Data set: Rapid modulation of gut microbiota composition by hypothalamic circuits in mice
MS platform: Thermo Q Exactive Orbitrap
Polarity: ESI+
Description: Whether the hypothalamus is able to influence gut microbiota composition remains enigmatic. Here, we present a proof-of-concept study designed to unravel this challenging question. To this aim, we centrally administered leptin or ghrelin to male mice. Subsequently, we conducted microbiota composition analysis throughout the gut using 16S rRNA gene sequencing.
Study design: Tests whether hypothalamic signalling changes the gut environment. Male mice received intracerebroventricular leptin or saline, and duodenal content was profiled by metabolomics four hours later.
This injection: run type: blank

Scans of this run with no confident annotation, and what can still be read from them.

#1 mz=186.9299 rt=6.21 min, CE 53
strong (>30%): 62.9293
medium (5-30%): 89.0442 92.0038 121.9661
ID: Reads as inorganic or metal-containing ion.

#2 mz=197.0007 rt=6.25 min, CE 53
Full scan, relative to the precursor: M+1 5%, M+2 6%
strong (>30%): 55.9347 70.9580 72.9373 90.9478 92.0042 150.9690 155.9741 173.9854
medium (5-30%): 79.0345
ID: Reads as inorganic or metal-containing ion.

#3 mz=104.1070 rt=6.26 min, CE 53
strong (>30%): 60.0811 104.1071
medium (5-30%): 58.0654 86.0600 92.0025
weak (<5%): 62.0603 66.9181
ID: Neutral losses: C2H6O to 58.0654. Tentatively Choline, C[N+](C)(C)CCO or a related isomer (C5H14NO, [M]+). Likely class: Organonitrogen compounds. The spectrum may be mixed.
Candidates for C5H14NO [M]+, with the chance of each: Choline, C[N+](C)(C)CCO (44%); not listed (56%)

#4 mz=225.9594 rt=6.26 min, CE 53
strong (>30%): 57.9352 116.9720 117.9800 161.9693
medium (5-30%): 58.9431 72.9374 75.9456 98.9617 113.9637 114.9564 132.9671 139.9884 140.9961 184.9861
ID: Reads as inorganic or metal-containing ion.

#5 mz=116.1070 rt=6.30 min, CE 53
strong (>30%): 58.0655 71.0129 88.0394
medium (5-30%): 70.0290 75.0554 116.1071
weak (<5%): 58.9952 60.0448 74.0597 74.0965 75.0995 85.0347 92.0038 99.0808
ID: Composition C6H14NO+; not identified further. This scan alone may not settle the call. Some main peaks are unassigned, so the spectrum may be mixed. The spectrum may be mixed.

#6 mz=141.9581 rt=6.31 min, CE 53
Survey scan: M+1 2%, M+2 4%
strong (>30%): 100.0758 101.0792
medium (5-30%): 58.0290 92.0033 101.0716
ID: Unknown.

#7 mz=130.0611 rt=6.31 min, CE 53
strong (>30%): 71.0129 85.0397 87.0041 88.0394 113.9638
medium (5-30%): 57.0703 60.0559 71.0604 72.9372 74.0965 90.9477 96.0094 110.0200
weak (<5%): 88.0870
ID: Neutral losses: CH3NO to 85.0397. Ion formula probably C4H8N3O2+. This spectrum alone may not be enough to confirm it. The spectrum may be mixed.

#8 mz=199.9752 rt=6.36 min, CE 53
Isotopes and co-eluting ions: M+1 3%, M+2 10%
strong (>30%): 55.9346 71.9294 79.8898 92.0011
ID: Reads as inorganic or metal-containing ion.

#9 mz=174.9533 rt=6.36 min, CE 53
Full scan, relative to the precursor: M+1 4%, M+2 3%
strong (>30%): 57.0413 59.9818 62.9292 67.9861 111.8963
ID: Reads as inorganic or metal-containing ion.

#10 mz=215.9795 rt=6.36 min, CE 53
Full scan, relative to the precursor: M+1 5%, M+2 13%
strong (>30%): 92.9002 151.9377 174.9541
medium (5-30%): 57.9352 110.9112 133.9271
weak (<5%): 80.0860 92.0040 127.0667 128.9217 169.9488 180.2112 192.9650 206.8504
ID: Reads as inorganic or metal-containing ion.

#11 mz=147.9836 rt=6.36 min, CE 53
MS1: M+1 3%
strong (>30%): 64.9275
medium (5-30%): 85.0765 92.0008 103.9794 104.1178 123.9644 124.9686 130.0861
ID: Reads as inorganic or metal-containing ion.

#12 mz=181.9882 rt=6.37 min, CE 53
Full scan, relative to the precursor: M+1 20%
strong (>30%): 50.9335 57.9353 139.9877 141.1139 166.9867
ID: Reads as inorganic or metal-containing ion.

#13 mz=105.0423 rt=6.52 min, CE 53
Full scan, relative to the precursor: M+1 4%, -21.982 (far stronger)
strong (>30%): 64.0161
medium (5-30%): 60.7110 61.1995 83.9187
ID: Composition C4H6N2Na+; not identified further. Another ion of the same compound would help confirm this.

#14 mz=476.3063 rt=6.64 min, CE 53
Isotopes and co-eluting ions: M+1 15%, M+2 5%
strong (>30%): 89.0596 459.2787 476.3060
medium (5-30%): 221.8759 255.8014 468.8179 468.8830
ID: Unassigned.

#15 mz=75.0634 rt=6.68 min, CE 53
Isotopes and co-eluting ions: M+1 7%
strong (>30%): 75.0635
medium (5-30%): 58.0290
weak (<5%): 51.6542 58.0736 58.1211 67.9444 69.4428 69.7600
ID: Composition C3H8NO+; not identified further. The selected precursor is its M+1 isotope peak.

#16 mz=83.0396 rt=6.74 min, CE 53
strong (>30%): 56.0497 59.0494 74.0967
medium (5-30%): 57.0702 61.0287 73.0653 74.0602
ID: Unknown. The spectrum may be mixed.

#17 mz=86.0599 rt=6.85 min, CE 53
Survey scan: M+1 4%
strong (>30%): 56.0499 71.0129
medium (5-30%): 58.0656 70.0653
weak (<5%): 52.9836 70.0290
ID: Neutral losses: CH2O to 56.0499. Ion formula probably C4H8NO+. Some main peaks are unassigned, so the spectrum may be mixed.

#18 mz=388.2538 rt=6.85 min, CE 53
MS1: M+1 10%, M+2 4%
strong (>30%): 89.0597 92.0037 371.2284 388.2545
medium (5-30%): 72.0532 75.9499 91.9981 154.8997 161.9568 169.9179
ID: Neutral losses: NH3 to 371.2284. Likely Octaethylene glycol, OCCOCCOCCOCCOCCOCCOCCOCCO or a close isomer (C16H34O9, [M+NH4]+).
Candidates for C16H34O9 [M+NH4]+, with the chance of each: Octaethylene glycol, OCCOCCOCCOCCOCCOCCOCCOCCO (35%); not listed (65%)

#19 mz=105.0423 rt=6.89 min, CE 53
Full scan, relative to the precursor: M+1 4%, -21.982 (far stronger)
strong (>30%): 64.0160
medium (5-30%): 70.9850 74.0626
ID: Ion formula probably C4H6N2Na+.

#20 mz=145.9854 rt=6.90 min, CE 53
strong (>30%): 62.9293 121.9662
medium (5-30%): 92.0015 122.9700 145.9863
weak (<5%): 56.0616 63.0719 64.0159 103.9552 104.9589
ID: Reads as inorganic or metal-containing ion.

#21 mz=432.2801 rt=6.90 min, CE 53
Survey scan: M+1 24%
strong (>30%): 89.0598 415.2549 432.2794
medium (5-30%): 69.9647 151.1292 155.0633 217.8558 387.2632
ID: Neutral losses: NH3 to 415.2549.

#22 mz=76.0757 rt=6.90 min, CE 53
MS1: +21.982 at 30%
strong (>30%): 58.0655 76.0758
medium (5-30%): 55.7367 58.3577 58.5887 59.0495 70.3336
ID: Neutral losses: NH3 to 59.0495, H2O to 58.0655. [M+H]+ of C3H9NO, probably 1-Amino-2-propanol, CC(O)CN. Likely class: Organonitrogen compounds.
Candidates for C3H9NO [M+H]+, with the chance of each: 1-Amino-2-propanol, CC(O)CN (73%); 3-Amino-1-propanol, NCCCO (8%); Alaninol, CC(N)CO (6%); not listed (13%)

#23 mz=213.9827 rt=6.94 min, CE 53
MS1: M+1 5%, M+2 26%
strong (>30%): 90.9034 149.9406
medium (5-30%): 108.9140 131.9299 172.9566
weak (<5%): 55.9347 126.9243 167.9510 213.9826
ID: Reads as inorganic or metal-containing ion.

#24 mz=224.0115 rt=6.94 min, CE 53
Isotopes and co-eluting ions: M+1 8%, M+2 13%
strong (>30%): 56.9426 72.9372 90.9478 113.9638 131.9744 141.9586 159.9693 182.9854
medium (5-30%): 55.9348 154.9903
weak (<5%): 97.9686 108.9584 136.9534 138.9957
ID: Reads as inorganic or metal-containing ion.

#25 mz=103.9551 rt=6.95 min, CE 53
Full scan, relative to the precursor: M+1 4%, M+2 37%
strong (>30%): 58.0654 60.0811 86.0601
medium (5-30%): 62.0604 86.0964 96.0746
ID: Unassigned.

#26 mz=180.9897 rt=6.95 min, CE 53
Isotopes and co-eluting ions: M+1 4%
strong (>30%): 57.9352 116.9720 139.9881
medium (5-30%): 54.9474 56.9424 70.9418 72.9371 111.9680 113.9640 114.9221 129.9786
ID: Reads as inorganic or metal-containing ion.

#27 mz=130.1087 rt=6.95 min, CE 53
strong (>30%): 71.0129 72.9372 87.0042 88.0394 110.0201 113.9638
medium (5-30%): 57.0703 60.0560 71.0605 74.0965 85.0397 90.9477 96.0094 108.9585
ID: C4H12N5+; most likely C4H11N5 as [M+H]+. No structure assigned. Some main peaks are unassigned, so the spectrum may be mixed. The spectrum may be mixed.

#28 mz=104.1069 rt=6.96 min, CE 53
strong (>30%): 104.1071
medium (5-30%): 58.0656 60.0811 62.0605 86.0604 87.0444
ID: Neutral losses: C2H6O to 58.0656. Tentatively Choline, C[N+](C)(C)CCO or a related isomer (C5H14NO, [M]+). Likely class: Organonitrogen compounds. The spectrum may be mixed.
Candidates for C5H14NO [M]+, with the chance of each: Choline, C[N+](C)(C)CCO (44%); not listed (56%)

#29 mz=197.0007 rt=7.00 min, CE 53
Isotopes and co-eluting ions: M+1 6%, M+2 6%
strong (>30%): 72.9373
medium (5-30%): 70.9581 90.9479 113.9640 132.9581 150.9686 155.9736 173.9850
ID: Reads as inorganic or metal-containing ion.
